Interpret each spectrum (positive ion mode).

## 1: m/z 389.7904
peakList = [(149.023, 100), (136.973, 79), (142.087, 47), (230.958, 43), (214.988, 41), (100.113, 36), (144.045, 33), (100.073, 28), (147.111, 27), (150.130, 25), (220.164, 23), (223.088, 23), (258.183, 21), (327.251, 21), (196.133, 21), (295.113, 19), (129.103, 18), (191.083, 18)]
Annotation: Small ions: 147.111 C6H15N2O2+, 100.113 C6H14N+. Retention time: 8.9 min.

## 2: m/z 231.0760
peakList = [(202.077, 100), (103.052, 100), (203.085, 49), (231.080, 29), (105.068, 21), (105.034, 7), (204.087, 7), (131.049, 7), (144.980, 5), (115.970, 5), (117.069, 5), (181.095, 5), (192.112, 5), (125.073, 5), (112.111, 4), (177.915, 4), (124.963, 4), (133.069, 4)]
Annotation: Candidate ion formulas, none certain: C9H15N2O3S+ (score 0.14, explains 67%). Retention time: 9.0 min.

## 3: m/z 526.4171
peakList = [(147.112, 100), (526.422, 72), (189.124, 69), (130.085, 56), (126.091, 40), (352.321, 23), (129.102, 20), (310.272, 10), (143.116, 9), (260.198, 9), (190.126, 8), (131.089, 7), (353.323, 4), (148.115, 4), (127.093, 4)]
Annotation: Likely formula C29H55N3O5 ([M+H]+, ion C29H56N3O5+). Retention time: 9.4 min.
Peak assignments: m/z 126.091 C7H12NO+ | m/z 130.085 C6H12NO2+ | m/z 143.116 C7H15N2O+ | m/z 147.112 C6H15N2O2+ | m/z 189.124 C8H17N2O3+ | m/z 310.272 C19H36NO2+ | m/z 352.321 C22H42NO2+ | m/z 526.422 C29H56N3O5+ (precursor)

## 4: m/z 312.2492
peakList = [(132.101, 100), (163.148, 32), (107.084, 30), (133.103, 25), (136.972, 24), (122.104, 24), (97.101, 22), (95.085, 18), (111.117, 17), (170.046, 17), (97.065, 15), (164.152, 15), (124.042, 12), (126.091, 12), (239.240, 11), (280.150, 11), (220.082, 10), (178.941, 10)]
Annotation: Ion formula probably C18H34NO3+. Retention time: 9.7 min.
Peak assignments: m/z 95.085 C7H11+ | m/z 97.065 C6H9O+ | m/z 97.101 C7H13+ | m/z 107.084 C8H11+ | m/z 111.117 C8H15+ | m/z 126.091 C7H12NO+ | m/z 132.101 C6H14NO2+ | m/z 163.148 C12H19+

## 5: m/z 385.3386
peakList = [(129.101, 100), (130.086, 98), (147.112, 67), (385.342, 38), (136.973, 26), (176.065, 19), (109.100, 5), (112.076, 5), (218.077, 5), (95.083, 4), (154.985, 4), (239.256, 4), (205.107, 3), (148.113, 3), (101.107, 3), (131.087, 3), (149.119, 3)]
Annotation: [M+H]+ of C22H44N2O3; a weak lead is Lys-C16:0, CCCCCCCCCCCCCCCC(=O)NC(CCCCN)C(=O)O or something close to it. Likely class: Carboxylic acids and derivatives. Retention time: 9.8 min.
Peak assignments: m/z 95.083 C7H11+ | m/z 109.100 C8H13+ | m/z 112.076 C6H10NO+ | m/z 130.086 C6H12NO2+ | m/z 147.112 C6H15N2O2+ | m/z 385.342 C22H45N2O3+ (precursor)
Chance of each structure for C22H44N2O3 [M+H]+: Lys-C16:0, CCCCCCCCCCCCCCCC(=O)NC(CCCCN)C(=O)O, p=0.56 | 2-amino-6-(hexadecanoylamino)hexanoic acid, CCCCCCCCCCCCCCCC(=O)NCCCCC(N)C(=O)O, p=0.06 | not listed, p=0.38

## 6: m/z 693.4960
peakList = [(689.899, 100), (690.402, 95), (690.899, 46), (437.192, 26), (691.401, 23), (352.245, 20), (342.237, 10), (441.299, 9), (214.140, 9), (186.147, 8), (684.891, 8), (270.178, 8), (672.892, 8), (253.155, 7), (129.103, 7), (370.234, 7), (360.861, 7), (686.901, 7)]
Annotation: No annotation. Retention time: 9.8 min.

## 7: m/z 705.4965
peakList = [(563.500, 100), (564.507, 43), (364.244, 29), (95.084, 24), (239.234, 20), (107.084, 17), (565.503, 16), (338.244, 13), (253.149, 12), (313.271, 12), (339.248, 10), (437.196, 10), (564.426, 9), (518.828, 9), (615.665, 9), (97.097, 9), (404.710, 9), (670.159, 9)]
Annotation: Ion formula probably C38H70N2NaO8+. Another ion of the same compound would help confirm this. Retention time: 9.8 min.
Peak assignments: m/z 239.234 C16H31O+ | m/z 253.149 C11H22N2NaO3+ | m/z 313.271 C19H37O3+ | m/z 564.507 C37H67NNaO+

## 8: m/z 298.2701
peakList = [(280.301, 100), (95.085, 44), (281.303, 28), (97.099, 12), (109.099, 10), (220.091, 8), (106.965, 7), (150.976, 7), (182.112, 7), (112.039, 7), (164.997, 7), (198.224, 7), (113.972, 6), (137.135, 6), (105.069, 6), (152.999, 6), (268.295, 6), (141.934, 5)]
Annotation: Ion formula probably C18H36NO2+. A better scan would help confirm this. Much of the strong signal is not assigned to this ion. Retention time: 10.3 min.

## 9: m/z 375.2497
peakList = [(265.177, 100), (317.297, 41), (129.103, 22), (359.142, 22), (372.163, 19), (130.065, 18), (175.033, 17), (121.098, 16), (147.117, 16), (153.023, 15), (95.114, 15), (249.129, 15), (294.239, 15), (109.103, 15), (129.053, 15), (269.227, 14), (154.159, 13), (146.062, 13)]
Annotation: Small ions: 154.159 C10H20N+. Retention time: 10.4 min.

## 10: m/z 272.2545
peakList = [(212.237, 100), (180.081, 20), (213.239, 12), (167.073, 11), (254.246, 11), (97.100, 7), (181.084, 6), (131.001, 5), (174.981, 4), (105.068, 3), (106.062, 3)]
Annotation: Ion formula probably C16H34NO2+. Another ion of the same compound would help confirm this. Retention time: 10.4 min.
Peak assignments: m/z 97.100 C7H13+ | m/z 212.237 C14H30N+ loss of C2H4O2 | m/z 254.246 C16H32NO+ loss of H2O

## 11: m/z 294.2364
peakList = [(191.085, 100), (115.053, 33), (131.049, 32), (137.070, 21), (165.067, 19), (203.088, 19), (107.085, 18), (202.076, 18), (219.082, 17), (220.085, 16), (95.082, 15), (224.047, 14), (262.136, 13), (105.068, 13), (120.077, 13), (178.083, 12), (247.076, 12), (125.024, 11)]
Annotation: Ion formula probably C16H33NNaO2+. Another ion of the same compound would help confirm this. Much of the strong signal is not assigned to this ion. Retention time: 10.4 min.

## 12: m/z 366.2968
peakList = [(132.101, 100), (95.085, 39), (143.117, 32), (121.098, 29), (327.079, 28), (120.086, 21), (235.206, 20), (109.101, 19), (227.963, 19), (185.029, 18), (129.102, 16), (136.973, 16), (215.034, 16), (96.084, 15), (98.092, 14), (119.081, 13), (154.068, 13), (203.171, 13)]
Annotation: Ion formula probably C22H40NO3+. Much of the strong signal is not assigned to this ion. Retention time: 11.3 min.

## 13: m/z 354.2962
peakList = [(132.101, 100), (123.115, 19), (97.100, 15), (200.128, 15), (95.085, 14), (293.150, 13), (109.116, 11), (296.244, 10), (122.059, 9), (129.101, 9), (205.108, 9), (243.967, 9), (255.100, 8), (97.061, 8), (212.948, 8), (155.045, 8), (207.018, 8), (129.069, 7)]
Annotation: Ion formula probably C21H40NO3+. Retention time: 11.4 min.
Peak assignments: m/z 95.085 C7H11+ | m/z 97.100 C7H13+ | m/z 122.059 C7H8NO+ | m/z 123.115 C9H15+ | m/z 129.069 C10H9+ | m/z 132.101 C6H14NO2+ | m/z 200.128 C10H18NO3+

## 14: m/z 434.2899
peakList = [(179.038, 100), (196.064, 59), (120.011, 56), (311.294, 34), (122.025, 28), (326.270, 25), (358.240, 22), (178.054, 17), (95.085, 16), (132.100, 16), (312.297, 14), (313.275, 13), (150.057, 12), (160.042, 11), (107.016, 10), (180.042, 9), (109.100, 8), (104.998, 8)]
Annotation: [M+H]+ of C22H43NO5S; a weak lead is CCCCCCCCCCCCCCCC(=O)NC(CSCC(O)CO)C(=O)O or something close to it. Retention time: 11.4 min.
Peak assignments: m/z 95.085 C7H11+ | m/z 107.016 C3H7O2S+ | m/z 109.100 C8H13+ | m/z 120.011 C3H6NO2S+ | m/z 122.025 C3H8NO2S+ | m/z 132.100 C6H14NO2+ | m/z 150.057 C5H12NO2S+ | m/z 160.042 C6H10NO2S+ | m/z 178.054 C6H12NO3S+ | m/z 179.038 C6H11O4S+ | m/z 196.064 C6H14NO4S+ | m/z 311.294 C20H39O2+ | m/z 313.275 C19H37O3+ | m/z 326.270 C19H36NO3+ | m/z 358.240 C19H36NO3S+ loss of C3H8O2
Chance of each structure for C22H43NO5S [M+H]+: CCCCCCCCCCCCCCCC(=O)NC(CSCC(O)CO)C(=O)O, p=0.59 | CCCCCCCCCCCCCCCC(=O)NC(CSC(CO)CO)C(=O)O, p=0.04 | not listed, p=0.37

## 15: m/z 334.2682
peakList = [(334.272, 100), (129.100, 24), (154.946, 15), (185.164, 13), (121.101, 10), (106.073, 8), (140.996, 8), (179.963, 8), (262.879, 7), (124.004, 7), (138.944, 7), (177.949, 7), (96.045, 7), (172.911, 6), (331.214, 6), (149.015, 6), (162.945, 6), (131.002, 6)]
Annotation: Ion formula probably C19H37NNaO2+. Another ion of the same compound would help confirm this. Retention time: 11.5 min.

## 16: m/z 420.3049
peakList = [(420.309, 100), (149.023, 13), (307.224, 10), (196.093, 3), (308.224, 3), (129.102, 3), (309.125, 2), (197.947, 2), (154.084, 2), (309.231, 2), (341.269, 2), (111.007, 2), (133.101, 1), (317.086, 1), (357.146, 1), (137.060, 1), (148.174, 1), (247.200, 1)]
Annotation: Ion formula probably C23H43NNaO4+. Another ion of the same compound would help confirm this. Retention time: 11.7 min.

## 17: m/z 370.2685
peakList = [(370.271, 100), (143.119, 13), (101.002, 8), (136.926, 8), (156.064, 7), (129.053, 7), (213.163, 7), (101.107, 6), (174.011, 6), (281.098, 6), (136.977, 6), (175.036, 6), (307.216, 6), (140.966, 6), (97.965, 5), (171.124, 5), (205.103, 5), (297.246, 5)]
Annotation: Composition C22H37NNaO2+; not identified further. Another ion of the same compound would help confirm this. Retention time: 11.8 min.

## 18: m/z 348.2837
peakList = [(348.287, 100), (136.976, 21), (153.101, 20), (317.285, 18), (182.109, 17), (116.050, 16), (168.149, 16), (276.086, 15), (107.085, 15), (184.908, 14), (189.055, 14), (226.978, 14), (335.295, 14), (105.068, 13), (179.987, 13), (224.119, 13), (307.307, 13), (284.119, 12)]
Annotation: Composition C20H39NNaO2+; not identified further. Another ion of the same compound would help confirm this. Retention time: 12.2 min.

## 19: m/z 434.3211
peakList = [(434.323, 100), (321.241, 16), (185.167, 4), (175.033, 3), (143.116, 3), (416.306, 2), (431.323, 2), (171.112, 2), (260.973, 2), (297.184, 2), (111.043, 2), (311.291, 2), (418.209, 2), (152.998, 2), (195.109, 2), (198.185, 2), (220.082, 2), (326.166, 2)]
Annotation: Composition C24H45NNaO4+; not identified further. A better scan would help confirm this. Retention time: 12.3 min.

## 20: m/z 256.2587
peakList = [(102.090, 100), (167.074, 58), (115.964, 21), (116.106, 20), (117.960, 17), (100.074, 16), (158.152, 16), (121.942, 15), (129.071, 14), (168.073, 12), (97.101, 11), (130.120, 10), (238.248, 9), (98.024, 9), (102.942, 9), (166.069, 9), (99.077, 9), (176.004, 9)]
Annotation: Ion formula probably C16H34NO+. A better scan would help confirm this. Retention time: 12.4 min.
Peak assignments: m/z 97.101 C7H13+ | m/z 100.074 C5H10NO+ | m/z 102.090 C5H12NO+ | m/z 116.106 C6H14NO+ | m/z 130.120 C7H16NO+ | m/z 158.152 C9H20NO+ loss of C7H14

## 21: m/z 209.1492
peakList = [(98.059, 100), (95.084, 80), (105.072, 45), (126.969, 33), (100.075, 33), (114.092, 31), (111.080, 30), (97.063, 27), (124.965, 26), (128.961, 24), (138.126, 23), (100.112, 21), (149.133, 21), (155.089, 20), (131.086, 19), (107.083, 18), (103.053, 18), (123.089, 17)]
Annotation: Small ions: 100.112 C6H14N+. Retention time: 13.3 min.

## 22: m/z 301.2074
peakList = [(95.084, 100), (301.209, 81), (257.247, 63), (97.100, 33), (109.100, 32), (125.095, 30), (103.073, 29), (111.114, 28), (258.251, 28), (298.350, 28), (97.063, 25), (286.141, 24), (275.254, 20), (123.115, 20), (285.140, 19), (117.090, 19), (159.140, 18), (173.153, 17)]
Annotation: Small ions: 97.100 C7H13+. Retention time: 13.4 min.

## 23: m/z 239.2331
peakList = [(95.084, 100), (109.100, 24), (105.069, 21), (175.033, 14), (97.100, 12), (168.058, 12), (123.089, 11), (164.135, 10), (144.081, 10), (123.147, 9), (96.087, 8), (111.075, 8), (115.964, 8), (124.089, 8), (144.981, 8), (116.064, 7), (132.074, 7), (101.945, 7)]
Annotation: Small ions: 97.100 C7H13+. Candidate ion formulas, none certain: C16H31O+ (score 0.22, explains 37%). Retention time: 13.5 min.

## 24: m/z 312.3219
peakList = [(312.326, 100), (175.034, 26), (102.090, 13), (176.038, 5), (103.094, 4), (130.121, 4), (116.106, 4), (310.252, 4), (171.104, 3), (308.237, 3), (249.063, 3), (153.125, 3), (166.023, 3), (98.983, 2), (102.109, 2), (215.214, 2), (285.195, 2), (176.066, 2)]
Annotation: Ion formula probably C20H42NO+. A better scan would help confirm this. Retention time: 14.5 min.

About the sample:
Source: Photorhabdus or Xenorhabdus
Instrument: impact
Preparation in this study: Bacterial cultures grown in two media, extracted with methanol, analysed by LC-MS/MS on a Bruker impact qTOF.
Extract: methanol
Material: bacterial culture extract
Method: Bruker impact qTOF LC-MS/MS
Dataset: PhotoXeno Thai screen
MassIVE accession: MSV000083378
